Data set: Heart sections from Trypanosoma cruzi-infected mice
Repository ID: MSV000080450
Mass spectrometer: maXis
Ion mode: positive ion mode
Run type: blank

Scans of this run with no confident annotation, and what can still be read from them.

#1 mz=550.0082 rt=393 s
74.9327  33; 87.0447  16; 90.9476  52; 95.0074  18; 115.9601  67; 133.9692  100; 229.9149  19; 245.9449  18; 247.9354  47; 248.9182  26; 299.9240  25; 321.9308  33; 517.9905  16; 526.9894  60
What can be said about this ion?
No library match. Formula: undetermined.

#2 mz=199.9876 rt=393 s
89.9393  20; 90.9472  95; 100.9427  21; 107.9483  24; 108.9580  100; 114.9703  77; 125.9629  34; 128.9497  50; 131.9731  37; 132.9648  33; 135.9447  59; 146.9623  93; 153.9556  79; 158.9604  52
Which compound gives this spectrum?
Likely inorganic or metal-containing ion. This scan alone may not settle the call. (p = 0.78)

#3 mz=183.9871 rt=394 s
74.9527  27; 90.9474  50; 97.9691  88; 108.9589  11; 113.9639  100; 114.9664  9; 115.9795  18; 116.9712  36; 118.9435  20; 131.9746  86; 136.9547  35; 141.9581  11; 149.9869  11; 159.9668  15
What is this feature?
Likely inorganic or metal-containing ion. (p = 0.80)

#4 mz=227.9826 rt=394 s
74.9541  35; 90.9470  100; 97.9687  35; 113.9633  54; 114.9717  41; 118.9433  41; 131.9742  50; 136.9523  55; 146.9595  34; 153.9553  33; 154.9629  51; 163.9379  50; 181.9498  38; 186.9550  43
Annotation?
Likely inorganic or metal-containing ion. (p = 0.80)

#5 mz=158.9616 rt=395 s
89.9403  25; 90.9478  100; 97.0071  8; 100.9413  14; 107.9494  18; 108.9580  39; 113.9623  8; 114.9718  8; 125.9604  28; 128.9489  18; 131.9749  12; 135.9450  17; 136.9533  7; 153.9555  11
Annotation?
Likely inorganic or metal-containing ion. (p = 0.80)

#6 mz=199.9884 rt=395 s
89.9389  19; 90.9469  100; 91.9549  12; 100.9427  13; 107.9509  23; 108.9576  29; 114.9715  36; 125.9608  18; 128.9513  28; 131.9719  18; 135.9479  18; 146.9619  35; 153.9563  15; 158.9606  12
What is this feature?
Likely inorganic or metal-containing ion. (p = 0.80)

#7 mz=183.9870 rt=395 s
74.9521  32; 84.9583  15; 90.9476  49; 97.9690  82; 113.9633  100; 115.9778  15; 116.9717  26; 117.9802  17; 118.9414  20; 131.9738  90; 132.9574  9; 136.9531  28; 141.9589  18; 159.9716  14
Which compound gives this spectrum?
Likely inorganic or metal-containing ion. (p = 0.80)

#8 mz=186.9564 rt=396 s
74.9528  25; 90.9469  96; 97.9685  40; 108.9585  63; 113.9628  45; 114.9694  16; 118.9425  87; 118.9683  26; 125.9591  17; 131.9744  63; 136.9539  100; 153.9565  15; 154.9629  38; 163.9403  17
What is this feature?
Likely inorganic or metal-containing ion. (p = 0.80)

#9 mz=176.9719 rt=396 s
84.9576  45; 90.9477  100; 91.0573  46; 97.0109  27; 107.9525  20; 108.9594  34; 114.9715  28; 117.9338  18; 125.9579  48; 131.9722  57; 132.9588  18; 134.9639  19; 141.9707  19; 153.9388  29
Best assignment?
Best ion formula, uncertain: CH7O6P2+. Some main peaks are unassigned, so the spectrum may be mixed.

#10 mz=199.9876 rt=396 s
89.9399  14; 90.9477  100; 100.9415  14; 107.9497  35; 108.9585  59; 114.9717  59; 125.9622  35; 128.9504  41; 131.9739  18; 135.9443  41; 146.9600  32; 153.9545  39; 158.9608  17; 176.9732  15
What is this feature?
Likely inorganic or metal-containing ion. (p = 0.80)

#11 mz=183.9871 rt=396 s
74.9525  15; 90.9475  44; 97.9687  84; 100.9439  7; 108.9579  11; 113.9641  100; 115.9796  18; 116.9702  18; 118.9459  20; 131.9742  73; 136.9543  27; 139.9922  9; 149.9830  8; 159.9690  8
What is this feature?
Likely inorganic or metal-containing ion. (p = 0.80)

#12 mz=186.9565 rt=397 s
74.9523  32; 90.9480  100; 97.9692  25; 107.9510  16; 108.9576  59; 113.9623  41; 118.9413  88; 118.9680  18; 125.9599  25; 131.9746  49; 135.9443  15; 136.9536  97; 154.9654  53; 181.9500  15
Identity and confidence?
Likely inorganic or metal-containing ion. (p = 0.80)

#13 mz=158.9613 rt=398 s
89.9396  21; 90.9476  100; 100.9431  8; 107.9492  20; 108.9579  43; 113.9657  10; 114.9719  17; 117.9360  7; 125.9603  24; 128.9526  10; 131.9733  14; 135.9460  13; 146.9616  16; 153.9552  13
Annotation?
Likely inorganic or metal-containing ion. (p = 0.80)

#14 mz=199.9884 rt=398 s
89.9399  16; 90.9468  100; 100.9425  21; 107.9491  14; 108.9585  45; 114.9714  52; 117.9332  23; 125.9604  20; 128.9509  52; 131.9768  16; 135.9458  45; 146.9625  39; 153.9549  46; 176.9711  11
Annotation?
Likely inorganic or metal-containing ion. (p = 0.80)

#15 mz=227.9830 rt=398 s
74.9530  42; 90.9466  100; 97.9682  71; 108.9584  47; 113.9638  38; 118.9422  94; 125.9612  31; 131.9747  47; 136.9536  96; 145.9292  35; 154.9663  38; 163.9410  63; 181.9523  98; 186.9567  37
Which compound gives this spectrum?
Likely inorganic or metal-containing ion. (p = 0.80)

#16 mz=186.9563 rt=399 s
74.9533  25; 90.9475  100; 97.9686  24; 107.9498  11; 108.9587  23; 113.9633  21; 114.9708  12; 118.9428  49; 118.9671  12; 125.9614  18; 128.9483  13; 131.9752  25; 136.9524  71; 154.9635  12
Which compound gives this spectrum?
Likely inorganic or metal-containing ion. (p = 0.80)

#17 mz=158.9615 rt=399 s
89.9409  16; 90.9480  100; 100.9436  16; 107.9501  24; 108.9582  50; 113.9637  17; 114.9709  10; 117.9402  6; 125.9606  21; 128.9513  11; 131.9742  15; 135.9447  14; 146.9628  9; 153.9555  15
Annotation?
Likely inorganic or metal-containing ion. (p = 0.80)

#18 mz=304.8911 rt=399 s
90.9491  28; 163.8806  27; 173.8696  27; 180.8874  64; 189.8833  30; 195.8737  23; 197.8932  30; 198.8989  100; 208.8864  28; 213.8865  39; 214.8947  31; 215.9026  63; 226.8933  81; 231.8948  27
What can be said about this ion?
Best ion formula, uncertain: C6H3BrNaO8+. Some main peaks are unassigned, so the spectrum may be mixed.

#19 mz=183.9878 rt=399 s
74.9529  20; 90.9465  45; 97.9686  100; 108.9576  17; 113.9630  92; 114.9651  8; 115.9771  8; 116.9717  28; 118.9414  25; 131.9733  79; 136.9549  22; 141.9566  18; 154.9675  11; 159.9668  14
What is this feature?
Likely inorganic or metal-containing ion. (p = 0.80)

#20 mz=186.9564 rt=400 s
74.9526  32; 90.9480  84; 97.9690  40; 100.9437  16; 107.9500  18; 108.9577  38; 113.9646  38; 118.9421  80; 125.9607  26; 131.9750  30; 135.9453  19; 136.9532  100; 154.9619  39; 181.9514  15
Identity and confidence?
Likely inorganic or metal-containing ion. (p = 0.80)

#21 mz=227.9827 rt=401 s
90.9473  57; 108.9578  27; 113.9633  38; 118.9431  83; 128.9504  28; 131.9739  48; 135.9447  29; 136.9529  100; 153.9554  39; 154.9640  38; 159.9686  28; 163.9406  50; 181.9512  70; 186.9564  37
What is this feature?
Likely inorganic or metal-containing ion. (p = 0.80)

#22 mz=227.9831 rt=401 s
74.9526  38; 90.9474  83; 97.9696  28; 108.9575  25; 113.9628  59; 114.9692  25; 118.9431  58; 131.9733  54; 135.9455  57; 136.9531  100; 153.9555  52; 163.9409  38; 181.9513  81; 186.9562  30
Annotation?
Likely inorganic or metal-containing ion. (p = 0.80)

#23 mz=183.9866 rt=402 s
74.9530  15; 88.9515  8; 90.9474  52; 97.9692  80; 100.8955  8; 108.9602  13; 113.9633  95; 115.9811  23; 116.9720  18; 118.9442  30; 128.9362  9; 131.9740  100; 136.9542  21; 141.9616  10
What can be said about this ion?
Likely inorganic or metal-containing ion. (p = 0.80)

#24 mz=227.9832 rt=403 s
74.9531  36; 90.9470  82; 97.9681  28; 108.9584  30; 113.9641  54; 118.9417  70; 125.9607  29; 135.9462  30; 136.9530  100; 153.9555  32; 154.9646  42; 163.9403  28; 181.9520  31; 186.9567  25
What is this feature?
Likely inorganic or metal-containing ion. (p = 0.80)

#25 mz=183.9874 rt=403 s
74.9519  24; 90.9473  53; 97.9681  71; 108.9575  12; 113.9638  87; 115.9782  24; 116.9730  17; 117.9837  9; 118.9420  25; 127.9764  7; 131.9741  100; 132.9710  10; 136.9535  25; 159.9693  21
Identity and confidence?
Likely inorganic or metal-containing ion. (p = 0.80)

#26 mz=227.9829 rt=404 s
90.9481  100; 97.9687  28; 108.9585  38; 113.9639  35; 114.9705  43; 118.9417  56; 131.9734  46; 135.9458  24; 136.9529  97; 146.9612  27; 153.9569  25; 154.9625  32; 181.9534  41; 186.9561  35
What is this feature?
Likely inorganic or metal-containing ion. (p = 0.80)

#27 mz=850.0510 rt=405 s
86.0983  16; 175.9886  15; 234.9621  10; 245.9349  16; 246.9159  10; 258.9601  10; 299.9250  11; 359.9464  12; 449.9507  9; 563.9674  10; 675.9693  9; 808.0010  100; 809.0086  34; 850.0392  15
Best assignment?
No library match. Formula: undetermined. Precursor loses C3H6 to 808.0010.

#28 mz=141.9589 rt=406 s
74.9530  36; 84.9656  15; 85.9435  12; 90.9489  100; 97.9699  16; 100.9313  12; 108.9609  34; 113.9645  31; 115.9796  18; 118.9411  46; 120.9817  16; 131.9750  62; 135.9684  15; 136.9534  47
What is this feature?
Likely inorganic or metal-containing ion. (p = 0.80)

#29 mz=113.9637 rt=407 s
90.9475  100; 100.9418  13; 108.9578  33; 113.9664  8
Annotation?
Probably not a sample metabolite as such: iron adduct ion, FeC2H4NO+. (p = 0.96)
